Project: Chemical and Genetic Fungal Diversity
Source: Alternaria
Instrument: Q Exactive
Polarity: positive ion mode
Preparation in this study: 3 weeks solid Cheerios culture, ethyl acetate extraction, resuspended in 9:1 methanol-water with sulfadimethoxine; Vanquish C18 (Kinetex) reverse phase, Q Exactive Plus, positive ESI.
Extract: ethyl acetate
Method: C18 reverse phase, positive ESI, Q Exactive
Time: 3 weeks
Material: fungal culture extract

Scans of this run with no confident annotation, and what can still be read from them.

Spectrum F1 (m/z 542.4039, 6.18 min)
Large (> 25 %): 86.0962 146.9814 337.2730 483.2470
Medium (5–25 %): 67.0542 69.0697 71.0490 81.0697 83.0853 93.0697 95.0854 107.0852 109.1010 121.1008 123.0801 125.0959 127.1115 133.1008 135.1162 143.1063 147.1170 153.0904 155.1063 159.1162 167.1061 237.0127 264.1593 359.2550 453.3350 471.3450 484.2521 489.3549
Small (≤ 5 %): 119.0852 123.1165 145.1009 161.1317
Ion formula C30H56NO7+; adduct and structure open. This scan alone may not settle the call.

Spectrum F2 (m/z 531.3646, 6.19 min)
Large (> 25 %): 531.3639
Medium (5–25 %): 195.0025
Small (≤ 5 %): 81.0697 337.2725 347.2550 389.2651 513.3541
C30H52NaO6+; most likely C30H52O6 as [M+Na]+. No structure assigned. (p = 0.92).
Peak assignments: 81.0697 C6H9+; 337.2725 C21H37O3+; 347.2550 C20H36NaO3+; 389.2651 C22H38NaO4+; 513.3541 C30H50NaO5+; 531.3639 C30H52NaO6+ (precursor)

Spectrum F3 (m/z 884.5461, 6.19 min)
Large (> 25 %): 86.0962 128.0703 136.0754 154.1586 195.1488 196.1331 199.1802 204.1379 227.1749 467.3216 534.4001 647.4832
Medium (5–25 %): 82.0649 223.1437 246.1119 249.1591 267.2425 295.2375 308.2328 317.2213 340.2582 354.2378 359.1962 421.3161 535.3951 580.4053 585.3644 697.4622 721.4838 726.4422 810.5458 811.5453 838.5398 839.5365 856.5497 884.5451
Neutral losses: CO to 856.5497, CH2O2 to 838.5398, C2H2O3 to 810.5458. By mass alone: 154.1586 C10H20N+, 136.0754 C8H10NO+, 128.0703 C6H10NO2+, 86.0962 C5H12N+, 82.0649 C5H8N+. Often a marker: 136.0754 (tyrosine immonium), 86.0962 (leucine or isoleucine immonium); isomers are possible. Formula: undetermined. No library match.

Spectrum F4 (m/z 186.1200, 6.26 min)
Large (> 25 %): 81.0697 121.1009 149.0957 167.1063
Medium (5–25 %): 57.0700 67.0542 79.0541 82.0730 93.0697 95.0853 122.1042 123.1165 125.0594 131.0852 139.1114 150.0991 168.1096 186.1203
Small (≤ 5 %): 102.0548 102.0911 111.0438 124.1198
C10H17O3+; most likely C10H16O3 as [M+H]+. No structure assigned. The selected precursor is its M+1 isotope peak. (p = 0.88)

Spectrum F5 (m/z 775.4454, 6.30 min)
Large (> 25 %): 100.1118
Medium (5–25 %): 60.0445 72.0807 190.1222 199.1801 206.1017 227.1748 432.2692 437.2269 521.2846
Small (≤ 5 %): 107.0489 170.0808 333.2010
By mass alone: 100.1118 C6H14N+, 72.0807 C4H10N+, 60.0445 C2H6NO+. Formula: undetermined. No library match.

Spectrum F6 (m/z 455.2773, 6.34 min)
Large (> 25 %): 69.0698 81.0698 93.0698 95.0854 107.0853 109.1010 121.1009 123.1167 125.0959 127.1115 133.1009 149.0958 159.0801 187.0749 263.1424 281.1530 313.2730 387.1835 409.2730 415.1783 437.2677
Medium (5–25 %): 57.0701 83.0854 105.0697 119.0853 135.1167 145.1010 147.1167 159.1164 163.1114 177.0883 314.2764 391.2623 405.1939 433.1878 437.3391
Ion formula C28H39O5+; adduct and structure open. This scan alone may not settle the call. (p = 0.91).
Peak assignments: 57.0701 C4H9+; 69.0698 C5H9+; 81.0698 C6H9+; 83.0854 C6H11+; 93.0698 C7H9+; 95.0854 C7H11+; 105.0697 C8H9+; 107.0853 C8H11+; 109.1010 C8H13+; 119.0853 C9H11+; 123.1167 C9H15+; 125.0959 C8H13O+; 127.1115 C8H15O+; 133.1009 C10H13+; 135.1167 C10H15+; 145.1010 C11H13+; 147.1167 C11H15+; 149.0958 C10H13O+; 159.0801 C11H11O+; 159.1164 C12H15+; 163.1114 C11H15O+; 187.0749 C12H11O2+; 263.1424 C19H19O+; 281.1530 C19H21O2+; 391.2623 C27H35O2+; 409.2730 C27H37O3+; 437.2677 C28H37O4+

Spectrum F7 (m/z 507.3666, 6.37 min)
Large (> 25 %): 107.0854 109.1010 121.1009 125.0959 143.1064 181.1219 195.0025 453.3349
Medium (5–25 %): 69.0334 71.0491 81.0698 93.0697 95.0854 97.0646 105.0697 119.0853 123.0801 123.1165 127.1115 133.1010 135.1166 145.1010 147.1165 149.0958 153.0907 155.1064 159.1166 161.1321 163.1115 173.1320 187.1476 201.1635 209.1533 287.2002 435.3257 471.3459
C30H51O6+; most likely C30H50O6 as [M+H]+. No structure assigned. (p = 0.75).
Peak assignments: 69.0334 C4H5O+; 71.0491 C4H7O+; 81.0698 C6H9+; 93.0697 C7H9+; 95.0854 C7H11+; 97.0646 C6H9O+; 105.0697 C8H9+; 107.0854 C8H11+; 109.1010 C8H13+; 119.0853 C9H11+; 123.0801 C8H11O+; 123.1165 C9H15+; 125.0959 C8H13O+; 127.1115 C8H15O+; 133.1010 C10H13+; 135.1166 C10H15+; 143.1064 C8H15O2+; 145.1010 C11H13+; 147.1165 C11H15+; 149.0958 C10H13O+; 153.0907 C9H13O2+; 155.1064 C9H15O2+; 159.1166 C12H15+; 161.1321 C12H17+; 163.1115 C11H15O+; 173.1320 C13H17+; 181.1219 C11H17O2+; 187.1476 C14H19+; 201.1635 C15H21+; 209.1533 C13H21O2+; 287.2002 C19H27O2+; 435.3257 C30H43O2+; 453.3349 C30H45O3+; 471.3459 C30H47O4+

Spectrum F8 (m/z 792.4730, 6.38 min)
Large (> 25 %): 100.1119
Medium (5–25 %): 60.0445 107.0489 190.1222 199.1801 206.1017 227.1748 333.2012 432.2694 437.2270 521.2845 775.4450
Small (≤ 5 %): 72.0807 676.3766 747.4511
By mass alone: 107.0489 C7H7O+, 100.1119 C6H14N+, 60.0445 C2H6NO+. Formula: undetermined. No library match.

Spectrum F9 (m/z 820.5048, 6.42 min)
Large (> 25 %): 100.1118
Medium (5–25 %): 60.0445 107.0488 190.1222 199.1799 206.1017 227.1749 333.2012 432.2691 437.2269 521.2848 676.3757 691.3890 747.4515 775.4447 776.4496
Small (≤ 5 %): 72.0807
By mass alone: 107.0488 C7H7O+, 100.1118 C6H14N+, 60.0445 C2H6NO+. Formula: undetermined. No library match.

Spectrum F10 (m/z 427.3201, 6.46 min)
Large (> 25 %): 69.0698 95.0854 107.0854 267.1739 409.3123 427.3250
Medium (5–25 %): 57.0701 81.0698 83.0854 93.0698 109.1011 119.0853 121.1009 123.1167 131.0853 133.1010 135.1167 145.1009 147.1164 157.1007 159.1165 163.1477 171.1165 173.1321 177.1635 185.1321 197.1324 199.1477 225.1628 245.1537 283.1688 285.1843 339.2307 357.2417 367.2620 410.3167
By mass alone: 173.1321 C13H17+, 171.1165 C13H15+, 163.1477 C12H19+, 159.1165 C12H15+, 157.1007 C12H13+, 147.1164 C11H15+, 145.1009 C11H13+, 135.1167 C10H15+, 133.1010 C10H13+, 131.0853 C10H11+, 123.1167 C9H15+, 119.0853 C9H11+, 109.1011 C8H13+, 107.0854 C8H11+, 95.0854 C7H11+, 93.0698 C7H9+, 83.0854 C6H11+, 81.0698 C6H9+, 69.0698 C5H9+, 57.0701 C4H9+. Formula: undetermined. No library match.

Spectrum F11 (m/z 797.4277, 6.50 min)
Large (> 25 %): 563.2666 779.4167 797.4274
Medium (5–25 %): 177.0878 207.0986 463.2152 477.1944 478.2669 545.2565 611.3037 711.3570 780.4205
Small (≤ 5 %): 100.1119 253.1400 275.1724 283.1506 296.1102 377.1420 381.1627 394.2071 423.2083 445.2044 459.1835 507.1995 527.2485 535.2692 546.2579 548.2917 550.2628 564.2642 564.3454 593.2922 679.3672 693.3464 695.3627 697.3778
Neutral losses: H2O to 779.4167. By mass alone: 100.1119 C6H14N+. Formula: undetermined. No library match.

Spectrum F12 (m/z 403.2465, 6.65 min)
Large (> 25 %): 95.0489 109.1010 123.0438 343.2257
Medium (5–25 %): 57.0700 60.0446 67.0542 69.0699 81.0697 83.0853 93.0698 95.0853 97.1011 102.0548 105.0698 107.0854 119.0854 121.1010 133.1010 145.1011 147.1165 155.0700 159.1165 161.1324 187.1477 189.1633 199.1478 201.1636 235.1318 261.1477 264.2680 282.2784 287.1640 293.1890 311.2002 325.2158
C24H35O5+; most likely C24H34O5 as [M+H]+. No structure assigned. Class: Prenol lipids. (p = 0.78).
Peak assignments: 57.0700 C4H9+; 67.0542 C5H7+; 69.0699 C5H9+; 81.0697 C6H9+; 83.0853 C6H11+; 93.0698 C7H9+; 95.0489 C6H7O+; 95.0853 C7H11+; 97.1011 C7H13+; 105.0698 C8H9+; 107.0854 C8H11+; 109.1010 C8H13+; 119.0854 C9H11+; 123.0438 C7H7O2+; 133.1010 C10H13+; 145.1011 C11H13+; 147.1165 C11H15+; 155.0700 C8H11O3+; 159.1165 C12H15+; 161.1324 C12H17+; 187.1477 C14H19+; 189.1633 C14H21+; 199.1478 C15H19+; 201.1636 C15H21+; 235.1318 C14H19O3+; 261.1477 C16H21O3+; 287.1640 C18H23O3+; 293.1890 C21H25O+; 311.2002 C21H27O2+; 325.2158 C22H29O2+; 343.2257 C22H31O3+

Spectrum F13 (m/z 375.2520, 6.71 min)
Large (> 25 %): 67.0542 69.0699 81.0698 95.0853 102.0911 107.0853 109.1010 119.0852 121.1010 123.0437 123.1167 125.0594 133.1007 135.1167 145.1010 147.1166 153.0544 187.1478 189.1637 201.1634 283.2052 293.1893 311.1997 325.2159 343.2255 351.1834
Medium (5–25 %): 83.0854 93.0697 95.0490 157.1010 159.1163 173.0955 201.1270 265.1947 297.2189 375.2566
C23H35O4+; most likely C23H34O4 as [M+H]+. No structure assigned. Class: Prenol lipids. (p = 0.79).
Peak assignments: 67.0542 C5H7+; 69.0699 C5H9+; 81.0698 C6H9+; 83.0854 C6H11+; 93.0697 C7H9+; 95.0490 C6H7O+; 95.0853 C7H11+; 107.0853 C8H11+; 109.1010 C8H13+; 119.0852 C9H11+; 123.0437 C7H7O2+; 123.1167 C9H15+; 125.0594 C7H9O2+; 133.1007 C10H13+; 135.1167 C10H15+; 145.1010 C11H13+; 147.1166 C11H15+; 153.0544 C8H9O3+; 157.1010 C12H13+; 159.1163 C12H15+; 173.0955 C12H13O+; 187.1478 C14H19+; 189.1637 C14H21+; 201.1270 C14H17O+; 201.1634 C15H21+; 265.1947 C20H25+; 283.2052 C20H27O+; 293.1893 C21H25O+; 311.1997 C21H27O2+; 325.2159 C22H29O2+; 343.2255 C22H31O3+; 375.2566 C23H35O4+ (precursor)

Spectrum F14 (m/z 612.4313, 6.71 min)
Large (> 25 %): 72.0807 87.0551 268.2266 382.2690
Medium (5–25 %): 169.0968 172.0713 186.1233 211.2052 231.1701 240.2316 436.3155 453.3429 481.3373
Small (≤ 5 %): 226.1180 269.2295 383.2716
By mass alone: 172.0713 C6H10N3O3+, 169.0968 C8H13N2O2+, 87.0551 C3H7N2O+, 72.0807 C4H10N+. Formula candidates: C31H58N5O7+ 0.40. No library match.

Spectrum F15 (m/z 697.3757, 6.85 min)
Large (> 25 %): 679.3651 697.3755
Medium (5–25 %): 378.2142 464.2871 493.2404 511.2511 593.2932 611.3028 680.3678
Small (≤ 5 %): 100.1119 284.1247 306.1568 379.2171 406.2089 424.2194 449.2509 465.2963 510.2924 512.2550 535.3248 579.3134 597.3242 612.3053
C35H54N4NaO9+; most likely C35H54N4O9 as [M+Na]+. No structure assigned. This ion alone may not settle the call. (p = 0.86).
Peak assignments: 100.1119 C6H14N+; 284.1247 C15H19NNaO3+; 306.1568 C17H21N3NaO+; 378.2142 C21H29N3NaO2+; 406.2089 C22H29N3NaO3+; 424.2194 C22H31N3NaO4+; 464.2871 C26H39N3NaO3+; 510.2924 C27H41N3NaO5+; 511.2511 C25H36N4NaO6+; 535.3248 C29H44N4NaO4+; 579.3134 C30H44N4NaO6+; 593.2932 C30H42N4NaO7+; 597.3242 C30H46N4NaO7+; 611.3028 C30H44N4NaO8+; 679.3651 C35H52N4NaO8+; 697.3755 C35H54N4NaO9+ (precursor)
